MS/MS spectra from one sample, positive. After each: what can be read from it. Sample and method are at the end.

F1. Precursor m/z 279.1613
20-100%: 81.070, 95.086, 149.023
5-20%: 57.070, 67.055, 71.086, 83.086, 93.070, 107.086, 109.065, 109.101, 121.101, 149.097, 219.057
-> Assigned ions: 149.023 C8H5O3+, 95.086 C7H11+, 81.070 C6H9+. Ion C16H23O4+, likely [M+H]+ of C16H22O4; structure open. Likely class: Benzene and substituted derivatives. Confidence 0.97. Observed at 0.4 min.
Structure candidates for C16H22O4 [M+H]+, most likely first: Dibutyl phthalate, CCCCOC(=O)c1ccccc1C(=O)OCCCC, p=0.30; Diisobutyl phthalate, CC(C)COC(=O)c1ccccc1C(=O)OCC(C)C, p=0.06; something else, p=0.64

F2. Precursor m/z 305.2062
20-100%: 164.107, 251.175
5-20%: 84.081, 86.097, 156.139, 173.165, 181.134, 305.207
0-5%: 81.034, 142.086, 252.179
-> Mass differences fit 3 H2O to 251.175. By mass alone: 86.097 C5H12N+, 84.081 C5H10N+. Formula candidates: C14H29N2O5+ (81% of fragment height). If right, neutral C14H28N2O5, [M+H]+. Observed at 0.5 min.

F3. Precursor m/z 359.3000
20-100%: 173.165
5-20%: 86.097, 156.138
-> By mass alone: 86.097 C5H12N+. Formula candidates: C18H39N4O3+ (80% of fragment height). Observed at 0.6 min.

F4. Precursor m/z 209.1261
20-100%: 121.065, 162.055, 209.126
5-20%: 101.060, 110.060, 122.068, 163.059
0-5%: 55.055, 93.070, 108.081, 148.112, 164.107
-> Composition C9H18N2NaO2+; not identified further. Another ion of the same compound would help confirm this. Observed at 0.6 min.

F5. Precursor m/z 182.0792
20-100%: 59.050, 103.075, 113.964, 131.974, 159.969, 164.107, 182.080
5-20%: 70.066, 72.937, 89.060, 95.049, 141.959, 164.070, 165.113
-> Tentative composition C7H13NNaO3+. Another ion of the same compound would help confirm this. Observed at 0.6 min.

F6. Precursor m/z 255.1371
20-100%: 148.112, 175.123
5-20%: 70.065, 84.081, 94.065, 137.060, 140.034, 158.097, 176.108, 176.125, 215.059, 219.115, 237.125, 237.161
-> By mass alone: 148.112 C10H14N+, 94.065 C6H8N+, 84.081 C5H10N+. Observed at 0.6 min.

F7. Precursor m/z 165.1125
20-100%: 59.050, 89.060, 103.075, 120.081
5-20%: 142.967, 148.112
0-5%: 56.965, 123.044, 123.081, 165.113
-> By mass alone: 120.081 C8H10N+, 89.060 C4H9O2+, 59.050 C3H7O+. Observed at 0.6 min.

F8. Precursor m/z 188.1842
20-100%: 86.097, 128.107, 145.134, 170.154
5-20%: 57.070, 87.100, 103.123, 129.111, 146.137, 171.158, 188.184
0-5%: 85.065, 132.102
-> Ion C10H23N2O+, likely [M+H]+ of C10H22N2O; structure open. The selected precursor is its M+1 isotope peak. Confidence 0.85. Observed at 0.6 min.

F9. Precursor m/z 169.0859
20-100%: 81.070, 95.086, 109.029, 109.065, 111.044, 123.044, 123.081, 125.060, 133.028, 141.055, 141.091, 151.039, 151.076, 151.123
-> Mass differences fit CO to 141.091, C2H4 to 141.055, C2H4O2 to 109.065, C2H2O3 to 95.086. By mass alone: 111.044 C6H7O2+, 95.086 C7H11+, 81.070 C6H9+. Observed at 0.7 min.

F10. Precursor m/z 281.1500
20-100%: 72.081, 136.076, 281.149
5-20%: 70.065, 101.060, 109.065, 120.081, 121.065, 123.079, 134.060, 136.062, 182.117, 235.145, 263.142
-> Mass differences fit CH2O2 to 235.145. Tentatively Tyrosyl-Valine, CC(C)C(NC(=O)C(N)Cc1ccc(O)cc1)C(=O)O or a related isomer (C14H20N2O4, [M+H]+). Confidence 0.56. Observed at 0.7 min.
Structure candidates for C14H20N2O4 [M+H]+, most likely first: Val-Tyr, CC(C)C(N)C(=O)NC(Cc1ccc(O)cc1)C(=O)O, p=0.09; Tyrosyl-Valine, CC(C)C(NC(=O)C(N)Cc1ccc(O)cc1)C(=O)O, p=0.08; something else, p=0.83

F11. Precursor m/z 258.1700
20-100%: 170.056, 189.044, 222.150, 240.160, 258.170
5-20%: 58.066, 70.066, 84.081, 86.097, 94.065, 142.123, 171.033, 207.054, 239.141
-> Mass differences fit H2O to 240.160, 2 H2O to 222.150. Ion C13H24NO4+, likely [M+H]+ of C13H23NO4; structure open. Confidence 0.77. Observed at 0.7 min.

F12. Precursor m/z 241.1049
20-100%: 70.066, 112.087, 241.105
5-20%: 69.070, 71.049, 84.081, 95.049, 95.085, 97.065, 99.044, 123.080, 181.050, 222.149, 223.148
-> By mass alone: 95.085 C7H11+, 70.066 C4H8N+, 69.070 C5H9+. Observed at 0.7 min.

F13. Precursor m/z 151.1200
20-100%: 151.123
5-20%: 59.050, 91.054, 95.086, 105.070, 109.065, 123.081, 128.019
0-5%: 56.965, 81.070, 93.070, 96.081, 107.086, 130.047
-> Unassigned. Observed at 0.8 min.

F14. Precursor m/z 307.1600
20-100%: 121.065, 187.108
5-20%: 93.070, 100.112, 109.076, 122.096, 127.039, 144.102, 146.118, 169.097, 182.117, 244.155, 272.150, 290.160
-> By mass alone: 146.118 C7H16NO2+, 122.096 C8H12N+, 109.076 C6H9N2+. Formula candidates: C11H23N4O6+ (90% of fragment height). If right, neutral C11H22N4O6, [M+H]+. Observed at 0.8 min.

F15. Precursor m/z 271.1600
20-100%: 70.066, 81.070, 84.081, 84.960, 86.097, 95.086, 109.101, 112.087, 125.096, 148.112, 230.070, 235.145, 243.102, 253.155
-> By mass alone: 148.112 C10H14N+, 84.081 C5H10N+, 70.066 C4H8N+. Observed at 0.8 min.

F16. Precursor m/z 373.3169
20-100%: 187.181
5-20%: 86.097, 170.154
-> By mass alone: 86.097 C5H12N+. Formula candidates: C19H41N4O3+ (91% of fragment height). If right, neutral C19H40N4O3, [M+H]+. Observed at 0.8 min.

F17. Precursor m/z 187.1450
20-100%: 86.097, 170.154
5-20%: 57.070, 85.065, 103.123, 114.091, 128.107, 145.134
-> Tentatively N-(5-acetamidopentyl)acetamide, CC(=O)NCCCCCNC(C)=O or a related isomer (C9H18N2O2, [M+H]+). Confidence 0.67. Observed at 0.9 min.
Structure candidates for C9H18N2O2 [M+H]+, most likely first: N-(5-acetamidopentyl)acetamide, CC(=O)NCCCCCNC(C)=O, p=0.49; something else, p=0.51

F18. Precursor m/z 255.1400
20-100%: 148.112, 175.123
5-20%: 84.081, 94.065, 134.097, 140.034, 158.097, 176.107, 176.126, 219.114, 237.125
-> Unassigned. Observed at 0.9 min.

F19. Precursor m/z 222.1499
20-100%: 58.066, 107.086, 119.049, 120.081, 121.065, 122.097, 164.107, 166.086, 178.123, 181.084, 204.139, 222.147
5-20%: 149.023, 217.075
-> Mass differences fit H2O to 204.139. By mass alone: 122.097 C8H12N+, 120.081 C8H10N+, 58.066 C3H8N+. Formula candidates: C13H20NO2+ (73% of fragment height). Observed at 0.9 min.

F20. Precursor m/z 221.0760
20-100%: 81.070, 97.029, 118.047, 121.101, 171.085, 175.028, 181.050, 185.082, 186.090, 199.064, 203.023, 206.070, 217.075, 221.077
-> By mass alone: 81.070 C6H9+. Observed at 1.0 min.

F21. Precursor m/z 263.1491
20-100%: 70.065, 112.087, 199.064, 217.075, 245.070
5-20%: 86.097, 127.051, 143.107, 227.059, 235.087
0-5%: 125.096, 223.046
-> By mass alone: 86.097 C5H12N+, 70.065 C4H8N+. Observed at 1.0 min.

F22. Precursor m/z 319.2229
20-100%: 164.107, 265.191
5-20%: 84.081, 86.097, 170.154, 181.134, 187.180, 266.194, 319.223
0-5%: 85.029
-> Mass differences fit 3 H2O to 265.191. By mass alone: 86.097 C5H12N+, 84.081 C5H10N+. Formula candidates: C15H31N2O5+ (90% of fragment height). If right, neutral C15H30N2O5, [M+H]+. Observed at 1.0 min.

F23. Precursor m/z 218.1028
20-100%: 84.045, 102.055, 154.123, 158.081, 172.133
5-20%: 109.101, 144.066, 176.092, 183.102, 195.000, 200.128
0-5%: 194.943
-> Mass differences fit C2H4O2 to 158.081. Peaks explained: 176.092 C7H14NO4+, 158.081 C7H12NO3+, 144.066 C6H10NO3+, 109.101 C8H13+, 102.055 C4H8NO2+, 84.045 C4H6NO+. Tentatively 4-acetamido-5-ethoxy-5-oxopentanoic acid, CCOC(=O)C(CCC(=O)O)NC(C)=O or a related isomer (C9H15NO5, [M+H]+). Likely class: Carboxylic acids and derivatives. Confidence 0.50. Observed at 1.1 min.
Structure candidates for C9H15NO5 [M+H]+, most likely first: 4-acetamido-5-ethoxy-5-oxopentanoic acid, CCOC(=O)C(CCC(=O)O)NC(C)=O, p=0.36; 2-(butanoylamino)pentanedioic acid, CCCC(=O)NC(CCC(=O)O)C(=O)O, p=0.04; something else, p=0.60

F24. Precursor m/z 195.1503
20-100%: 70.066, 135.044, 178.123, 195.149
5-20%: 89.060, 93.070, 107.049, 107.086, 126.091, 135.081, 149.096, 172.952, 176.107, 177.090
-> Fragment formulas: 178.123 C11H16NO+, 149.096 C10H13O+, 70.066 C4H8N+. Tentative composition C11H19N2O+. Confidence 0.74. Observed at 1.1 min.

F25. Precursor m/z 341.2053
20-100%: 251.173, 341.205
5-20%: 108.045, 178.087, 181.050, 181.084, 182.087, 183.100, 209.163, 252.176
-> Mass differences fit C5H8O4 to 209.163. Tentative composition C15H30N2NaO5+. Another ion of the same compound would help confirm this. Confidence 0.73. Observed at 1.1 min.

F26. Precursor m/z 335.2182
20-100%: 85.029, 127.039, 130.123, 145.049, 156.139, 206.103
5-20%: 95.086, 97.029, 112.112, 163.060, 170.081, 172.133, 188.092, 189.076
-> Formula candidates: C15H31N2O6+ (100% of fragment height). If right, neutral C15H30N2O6, [M+H]+. Under C15H31N2O6+: fragments: 206.103 C8H16NO5+, 156.139 C9H18NO+, 145.049 C6H9O4+, 130.123 C7H16NO+, 127.039 C6H7O3+, 85.029 C4H5O2+. Observed at 1.2 min.

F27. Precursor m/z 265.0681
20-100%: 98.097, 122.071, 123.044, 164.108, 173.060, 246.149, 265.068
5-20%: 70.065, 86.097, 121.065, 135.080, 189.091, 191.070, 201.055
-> By mass alone: 86.097 C5H12N+, 70.065 C4H8N+. Observed at 1.3 min.

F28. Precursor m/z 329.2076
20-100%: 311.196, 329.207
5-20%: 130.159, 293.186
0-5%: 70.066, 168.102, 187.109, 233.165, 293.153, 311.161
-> Mass differences fit 2 H2O to 293.186. Tentative composition C16H29N2O5+. A better scan would help confirm this. Confidence 0.74. Observed at 1.3 min.

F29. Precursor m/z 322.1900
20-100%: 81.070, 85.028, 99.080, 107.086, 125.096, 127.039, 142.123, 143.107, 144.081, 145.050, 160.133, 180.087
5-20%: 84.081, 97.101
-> By mass alone: 144.081 C10H10N+, 85.028 C4H5O2+, 81.070 C6H9+. Observed at 1.4 min.

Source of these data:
Source: Homo sapiens
Mass spectrometer: Q Exactive
Study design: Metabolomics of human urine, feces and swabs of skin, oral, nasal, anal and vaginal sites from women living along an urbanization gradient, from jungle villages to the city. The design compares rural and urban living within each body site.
Clinical group: healthy
Material: feces
Extract: ethanol-water (9:1)
Method: C18 positive ESI, Q Exactive
Title: Amerindians UrbanizationGradient
